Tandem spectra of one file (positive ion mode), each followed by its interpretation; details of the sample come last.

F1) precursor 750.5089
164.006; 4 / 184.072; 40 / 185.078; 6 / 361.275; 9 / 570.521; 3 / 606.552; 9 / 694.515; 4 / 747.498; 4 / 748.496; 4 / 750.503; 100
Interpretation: Tentative composition C42H73NO8P+. This scan alone may not settle the call. Observed at 9.1 min.

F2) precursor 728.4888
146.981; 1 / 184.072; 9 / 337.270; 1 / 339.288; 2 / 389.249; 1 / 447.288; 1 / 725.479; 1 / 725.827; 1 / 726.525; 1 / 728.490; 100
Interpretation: A weak lead: PS O-33:4, C39H70NO9P, [M+H]+. This scan alone may not settle the call. Observed at 9.2 min.
Peaks: 146.981 C3HNO6+•; 184.072 C9H12O4+•; 339.288 C21H39O3+; 389.249 C27H33O2+; 447.288 C23H44O6P+; 728.490 precursor

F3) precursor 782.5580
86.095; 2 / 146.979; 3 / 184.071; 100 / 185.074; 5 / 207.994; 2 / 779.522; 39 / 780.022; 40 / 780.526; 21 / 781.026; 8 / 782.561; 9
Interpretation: Tentative composition C42H80NNaO8P+. What was isolated is the M+2 isotope of that ion. Observed at 9.3 min.

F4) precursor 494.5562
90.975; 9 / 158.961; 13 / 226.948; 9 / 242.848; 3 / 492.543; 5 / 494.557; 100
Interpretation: Reads as inorganic or metal-containing ion. Observed at 9.5 min.

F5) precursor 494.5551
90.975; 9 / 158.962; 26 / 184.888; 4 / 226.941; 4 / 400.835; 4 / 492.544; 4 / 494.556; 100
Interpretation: Reads as inorganic or metal-containing ion. Observed at 9.6 min.

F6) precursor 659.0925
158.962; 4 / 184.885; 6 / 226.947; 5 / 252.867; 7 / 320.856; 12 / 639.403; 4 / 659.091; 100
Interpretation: Reads as inorganic or metal-containing ion. Observed at 9.6 min.

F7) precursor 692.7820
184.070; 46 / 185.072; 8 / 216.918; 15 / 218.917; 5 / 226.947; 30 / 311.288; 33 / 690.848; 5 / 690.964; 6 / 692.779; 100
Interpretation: Reads as inorganic or metal-containing ion. This scan alone may not settle the call. Observed at 9.8 min.

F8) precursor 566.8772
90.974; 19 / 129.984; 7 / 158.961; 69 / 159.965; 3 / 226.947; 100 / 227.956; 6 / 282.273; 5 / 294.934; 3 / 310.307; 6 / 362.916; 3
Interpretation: Reads as inorganic or metal-containing ion. Observed at 9.9 min.

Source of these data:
Organism: Mus musculus
MS platform: impact
Preparation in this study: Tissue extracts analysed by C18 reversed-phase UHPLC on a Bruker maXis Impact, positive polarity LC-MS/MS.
Sample: material: vagina; treatment: GBS colonization; method: C18 RP-UHPLC positive maXis Impact
